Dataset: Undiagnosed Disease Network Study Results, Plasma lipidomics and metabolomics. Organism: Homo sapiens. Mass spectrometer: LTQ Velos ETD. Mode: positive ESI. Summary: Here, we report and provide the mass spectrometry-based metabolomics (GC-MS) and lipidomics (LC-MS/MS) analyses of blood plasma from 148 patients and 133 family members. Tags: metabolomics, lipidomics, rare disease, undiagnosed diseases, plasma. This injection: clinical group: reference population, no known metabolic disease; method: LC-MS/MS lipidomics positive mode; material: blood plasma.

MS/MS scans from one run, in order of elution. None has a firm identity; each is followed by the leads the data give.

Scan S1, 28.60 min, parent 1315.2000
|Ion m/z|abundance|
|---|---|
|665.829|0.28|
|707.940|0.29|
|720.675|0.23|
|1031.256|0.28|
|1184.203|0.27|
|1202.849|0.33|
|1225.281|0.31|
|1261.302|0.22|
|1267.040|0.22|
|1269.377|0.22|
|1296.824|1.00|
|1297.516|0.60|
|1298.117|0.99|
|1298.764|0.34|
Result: Best ion formula, uncertain: C90H156NO4+. This ion alone may not settle the call. Much of the strong signal is not assigned to this ion.

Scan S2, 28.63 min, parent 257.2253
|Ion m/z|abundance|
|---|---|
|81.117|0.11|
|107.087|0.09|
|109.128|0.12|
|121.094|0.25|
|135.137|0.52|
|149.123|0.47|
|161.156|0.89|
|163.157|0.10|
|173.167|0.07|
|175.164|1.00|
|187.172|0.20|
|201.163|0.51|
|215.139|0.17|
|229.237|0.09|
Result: The ion is C19H29+. This scan alone may not settle the call. Much of the strong signal is not assigned to this ion.

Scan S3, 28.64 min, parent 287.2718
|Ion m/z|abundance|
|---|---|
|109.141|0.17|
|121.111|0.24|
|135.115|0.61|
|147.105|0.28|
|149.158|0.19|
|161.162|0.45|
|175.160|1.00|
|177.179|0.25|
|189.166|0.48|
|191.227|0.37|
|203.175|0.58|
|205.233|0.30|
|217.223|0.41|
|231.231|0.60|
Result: Best ion formula, uncertain: C21H35+. This scan alone may not settle the call. Much of the strong signal is not assigned to this ion.

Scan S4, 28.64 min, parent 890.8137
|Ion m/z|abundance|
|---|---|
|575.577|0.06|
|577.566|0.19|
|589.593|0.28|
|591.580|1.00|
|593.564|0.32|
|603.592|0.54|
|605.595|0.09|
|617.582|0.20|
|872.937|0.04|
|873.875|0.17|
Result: Best ion formula, uncertain: C56H108NO6+. This scan alone may not settle the call.

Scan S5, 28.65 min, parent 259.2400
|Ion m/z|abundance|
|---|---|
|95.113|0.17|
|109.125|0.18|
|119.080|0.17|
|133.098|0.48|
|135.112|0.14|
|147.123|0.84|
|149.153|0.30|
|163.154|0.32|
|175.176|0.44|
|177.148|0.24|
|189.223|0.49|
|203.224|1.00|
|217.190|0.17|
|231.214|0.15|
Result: The ion is C19H31+. This scan alone may not settle the call. Much of the strong signal is not assigned to this ion.

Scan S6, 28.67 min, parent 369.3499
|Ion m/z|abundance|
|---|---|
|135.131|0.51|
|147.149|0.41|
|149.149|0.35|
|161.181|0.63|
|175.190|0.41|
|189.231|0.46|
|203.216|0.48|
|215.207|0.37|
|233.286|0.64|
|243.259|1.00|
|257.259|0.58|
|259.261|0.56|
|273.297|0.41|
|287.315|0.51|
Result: The ion is C27H45+. This scan alone may not settle the call. Much of the strong signal is not assigned to this ion.

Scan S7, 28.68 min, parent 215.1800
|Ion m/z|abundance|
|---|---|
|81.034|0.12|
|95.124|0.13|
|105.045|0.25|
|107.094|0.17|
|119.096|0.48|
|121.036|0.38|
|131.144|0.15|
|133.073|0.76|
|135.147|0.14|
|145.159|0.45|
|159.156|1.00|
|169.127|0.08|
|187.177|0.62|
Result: No confident formula. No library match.

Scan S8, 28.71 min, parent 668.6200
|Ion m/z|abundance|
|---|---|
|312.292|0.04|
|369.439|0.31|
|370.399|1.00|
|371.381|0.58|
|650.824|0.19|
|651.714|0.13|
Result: Best ion formula, uncertain: C41H82NO5+. This scan alone may not settle the call.

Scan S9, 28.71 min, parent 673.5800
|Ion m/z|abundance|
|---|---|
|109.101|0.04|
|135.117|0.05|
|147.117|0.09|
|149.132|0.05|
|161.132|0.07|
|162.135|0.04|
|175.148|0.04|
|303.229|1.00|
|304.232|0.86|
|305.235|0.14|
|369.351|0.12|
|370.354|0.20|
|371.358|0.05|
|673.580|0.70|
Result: Best ion formula, uncertain: C45H76NaO2+. The selected precursor is its M+2 isotope peak.

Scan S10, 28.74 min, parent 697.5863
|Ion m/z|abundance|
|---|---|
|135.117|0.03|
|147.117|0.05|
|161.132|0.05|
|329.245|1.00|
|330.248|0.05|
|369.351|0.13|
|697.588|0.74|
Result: Likely formula C47H78O2 ([M+Na]+, ion C47H78NaO2+). Likely class: Steroids and steroid derivatives.
Peak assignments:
  697.588 C47H78NaO2+ (precursor)
  369.351 C27H45+
  329.245 C20H34NaO2+
  161.132 C12H17+
  147.117 C11H15+

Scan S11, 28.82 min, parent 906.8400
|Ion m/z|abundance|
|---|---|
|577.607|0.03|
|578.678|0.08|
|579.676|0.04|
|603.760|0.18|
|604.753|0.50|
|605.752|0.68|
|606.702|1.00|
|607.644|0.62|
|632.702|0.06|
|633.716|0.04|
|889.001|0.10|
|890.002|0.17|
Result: Best ion formula, uncertain: C57H110NO6+. The selected precursor is its M+2 isotope peak.

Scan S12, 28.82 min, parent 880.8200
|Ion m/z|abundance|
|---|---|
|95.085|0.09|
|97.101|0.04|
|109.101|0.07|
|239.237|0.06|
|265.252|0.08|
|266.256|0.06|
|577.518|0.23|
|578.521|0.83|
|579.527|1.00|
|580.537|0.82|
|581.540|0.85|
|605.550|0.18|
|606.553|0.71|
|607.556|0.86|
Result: The ion is C55H108NO6+. The selected precursor is its M+2 isotope peak.

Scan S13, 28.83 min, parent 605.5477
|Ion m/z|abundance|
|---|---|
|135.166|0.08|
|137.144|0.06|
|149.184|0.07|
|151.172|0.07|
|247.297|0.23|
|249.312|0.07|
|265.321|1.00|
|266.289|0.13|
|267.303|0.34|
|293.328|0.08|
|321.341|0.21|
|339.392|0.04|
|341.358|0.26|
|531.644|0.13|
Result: The ion is C39H73O4+. This scan alone may not settle the call.

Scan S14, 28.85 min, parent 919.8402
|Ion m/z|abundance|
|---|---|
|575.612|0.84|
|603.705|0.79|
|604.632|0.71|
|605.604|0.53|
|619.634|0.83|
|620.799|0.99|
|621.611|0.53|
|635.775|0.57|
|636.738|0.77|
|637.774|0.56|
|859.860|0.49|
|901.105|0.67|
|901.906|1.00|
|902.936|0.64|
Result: Best ion formula, uncertain: C57H111N2O6+. This ion alone may not settle the call.

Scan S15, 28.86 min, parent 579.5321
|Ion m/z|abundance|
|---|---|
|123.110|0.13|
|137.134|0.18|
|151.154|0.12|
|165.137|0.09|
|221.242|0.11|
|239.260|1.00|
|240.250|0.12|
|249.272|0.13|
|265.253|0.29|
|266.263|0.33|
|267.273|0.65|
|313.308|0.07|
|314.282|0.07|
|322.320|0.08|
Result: The ion is C37H71O4+. This scan alone may not settle the call.

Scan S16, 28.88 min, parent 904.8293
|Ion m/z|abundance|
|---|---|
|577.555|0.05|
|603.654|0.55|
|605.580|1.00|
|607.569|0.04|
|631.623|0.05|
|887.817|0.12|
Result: The ion is C57H110NO6+. This scan alone may not settle the call.

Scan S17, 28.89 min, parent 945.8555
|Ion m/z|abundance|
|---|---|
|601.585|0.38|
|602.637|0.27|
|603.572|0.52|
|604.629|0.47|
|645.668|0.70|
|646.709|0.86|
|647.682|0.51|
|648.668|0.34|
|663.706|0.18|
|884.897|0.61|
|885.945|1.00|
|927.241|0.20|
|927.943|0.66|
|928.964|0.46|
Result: Best ion formula, uncertain: C59H113N2O6+. This ion alone may not settle the call.

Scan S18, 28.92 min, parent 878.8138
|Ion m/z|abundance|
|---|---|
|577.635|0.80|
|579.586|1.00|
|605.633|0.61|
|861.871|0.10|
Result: Best ion formula, uncertain: C55H108NO6+. This scan alone may not settle the call.

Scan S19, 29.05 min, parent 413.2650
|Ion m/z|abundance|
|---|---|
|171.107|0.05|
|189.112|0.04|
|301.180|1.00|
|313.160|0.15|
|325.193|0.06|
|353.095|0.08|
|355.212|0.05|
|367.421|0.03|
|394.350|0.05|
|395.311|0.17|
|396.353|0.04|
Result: Best ion formula, uncertain: C24H38NaO4+. This scan alone may not settle the call.
Peak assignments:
  301.180 C19H25O3+
  189.112 C9H17O4+

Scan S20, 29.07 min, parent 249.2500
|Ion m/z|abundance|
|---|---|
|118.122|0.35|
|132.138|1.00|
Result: No confident formula. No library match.

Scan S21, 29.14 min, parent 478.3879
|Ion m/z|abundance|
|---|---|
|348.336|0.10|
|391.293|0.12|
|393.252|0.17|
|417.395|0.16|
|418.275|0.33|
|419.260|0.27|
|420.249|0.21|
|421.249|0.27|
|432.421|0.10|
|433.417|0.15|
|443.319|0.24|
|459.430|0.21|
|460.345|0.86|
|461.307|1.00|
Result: Best ion formula, uncertain: C29H52NO4+. This scan alone may not settle the call.

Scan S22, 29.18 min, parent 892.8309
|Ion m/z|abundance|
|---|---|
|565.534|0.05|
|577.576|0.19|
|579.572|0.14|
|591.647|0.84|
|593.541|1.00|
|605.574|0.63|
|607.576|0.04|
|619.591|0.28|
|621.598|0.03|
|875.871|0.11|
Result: Best ion formula, uncertain: C56H110NO6+. This scan alone may not settle the call.

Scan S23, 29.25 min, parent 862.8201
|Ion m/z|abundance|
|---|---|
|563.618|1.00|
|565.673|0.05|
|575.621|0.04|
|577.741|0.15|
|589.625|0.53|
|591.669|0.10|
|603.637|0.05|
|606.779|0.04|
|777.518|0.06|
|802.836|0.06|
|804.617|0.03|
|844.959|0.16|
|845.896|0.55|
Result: Best ion formula, uncertain: C55H108NO5+. This scan alone may not settle the call.

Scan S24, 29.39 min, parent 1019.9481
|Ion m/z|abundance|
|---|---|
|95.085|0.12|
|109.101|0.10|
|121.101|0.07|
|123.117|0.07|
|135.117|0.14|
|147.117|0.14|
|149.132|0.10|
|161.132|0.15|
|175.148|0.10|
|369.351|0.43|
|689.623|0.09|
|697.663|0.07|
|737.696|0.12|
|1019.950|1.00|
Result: Likely formula C72H122O2 ([M+H]+, ion C72H123O2+). This scan alone may not settle the call.
Ranked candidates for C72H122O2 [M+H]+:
  CC(C)CCCC(C)C1CCC2C3CC=C4CC(CCCCCCCCC=CCCCCCCCC(=O)OC5CCC6(C)C(=CCC7C6CCC6(C)C(C(C)CCCC(C)C)CCC76)C5)CCC4(C)C3CCC12C (0.25)
  something else (0.75)
Peak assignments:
  1019.950 C72H123O2+ (precursor)
  737.696 C54H89+
  697.663 C51H85+
  689.623 C48H81O2+
  369.351 C27H45+
  175.148 C13H19+
  161.132 C12H17+
  149.132 C11H17+
  147.117 C11H15+
  135.117 C10H15+
  123.117 C9H15+
  121.101 C9H13+
  109.101 C8H13+
  95.085 C7H11+

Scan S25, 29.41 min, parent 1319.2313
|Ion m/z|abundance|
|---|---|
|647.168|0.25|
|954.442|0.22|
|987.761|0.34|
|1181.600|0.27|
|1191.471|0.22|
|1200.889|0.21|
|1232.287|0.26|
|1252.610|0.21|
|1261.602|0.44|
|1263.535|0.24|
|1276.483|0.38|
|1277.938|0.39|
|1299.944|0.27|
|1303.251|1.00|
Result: The ion is C90H160NO4+. This ion alone may not settle the call. Much of the strong signal is not assigned to this ion.

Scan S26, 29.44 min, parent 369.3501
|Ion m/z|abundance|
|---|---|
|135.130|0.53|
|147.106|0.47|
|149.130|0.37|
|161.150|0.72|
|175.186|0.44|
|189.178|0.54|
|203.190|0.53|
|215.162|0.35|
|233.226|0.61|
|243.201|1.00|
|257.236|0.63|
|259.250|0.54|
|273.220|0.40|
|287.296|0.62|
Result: Best ion formula, uncertain: C27H45+. This scan alone may not settle the call. Much of the strong signal is not assigned to this ion.

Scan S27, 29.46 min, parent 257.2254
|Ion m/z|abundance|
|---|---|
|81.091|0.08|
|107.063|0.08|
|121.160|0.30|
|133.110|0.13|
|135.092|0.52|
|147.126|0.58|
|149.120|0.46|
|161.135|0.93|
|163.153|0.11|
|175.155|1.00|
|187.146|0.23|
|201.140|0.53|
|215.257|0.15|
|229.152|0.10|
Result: The ion is C19H29+. This scan alone may not settle the call. Much of the strong signal is not assigned to this ion.

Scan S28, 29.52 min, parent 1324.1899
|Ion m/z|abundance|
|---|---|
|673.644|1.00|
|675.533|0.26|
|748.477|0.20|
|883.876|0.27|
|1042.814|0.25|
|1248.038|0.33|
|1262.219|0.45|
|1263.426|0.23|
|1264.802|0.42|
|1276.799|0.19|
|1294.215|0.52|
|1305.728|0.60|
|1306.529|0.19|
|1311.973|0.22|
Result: Best ion formula, uncertain: C90H156NaO4+. This ion alone may not settle the call.

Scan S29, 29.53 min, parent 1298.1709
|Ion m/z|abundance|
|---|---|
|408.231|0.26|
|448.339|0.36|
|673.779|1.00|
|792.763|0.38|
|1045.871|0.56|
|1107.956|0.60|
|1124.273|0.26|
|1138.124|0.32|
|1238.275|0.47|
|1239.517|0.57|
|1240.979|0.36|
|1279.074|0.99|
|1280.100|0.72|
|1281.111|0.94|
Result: The ion is C90H153O4+. This ion alone may not settle the call.
